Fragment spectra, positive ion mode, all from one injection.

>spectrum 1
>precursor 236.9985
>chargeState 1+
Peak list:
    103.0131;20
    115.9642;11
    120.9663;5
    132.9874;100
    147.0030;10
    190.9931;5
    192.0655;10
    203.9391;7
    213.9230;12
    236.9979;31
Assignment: Tentative formulas, best first: C8H10ClO4S+ (41% of fragment height). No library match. RT 407 s.

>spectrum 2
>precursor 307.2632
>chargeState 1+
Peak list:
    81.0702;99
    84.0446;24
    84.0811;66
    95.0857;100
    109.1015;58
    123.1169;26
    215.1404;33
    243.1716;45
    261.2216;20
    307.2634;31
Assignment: Neutral losses: C2H6O to 261.2216. Low-mass fragments fit 123.1169 C9H15+, 109.1015 C8H13+, 95.0857 C7H11+, 84.0811 C5H10N+, 84.0446 C4H6NO+, 81.0702 C6H9+. No confident formula. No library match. RT 401 s.

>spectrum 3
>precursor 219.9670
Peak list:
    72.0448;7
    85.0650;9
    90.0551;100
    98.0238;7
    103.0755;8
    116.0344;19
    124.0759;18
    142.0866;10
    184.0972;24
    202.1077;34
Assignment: No confident formula. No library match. RT 410 s.

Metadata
Organism listed for the study: Solanum lycopersicum
Instrument: Q Exactive
Study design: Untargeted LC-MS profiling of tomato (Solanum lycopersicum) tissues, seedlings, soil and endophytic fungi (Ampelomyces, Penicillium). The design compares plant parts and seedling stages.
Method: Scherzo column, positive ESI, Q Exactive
Extract: methanol-water (1:1)
Title: Tomato Endophyte Positive Mode
MassIVE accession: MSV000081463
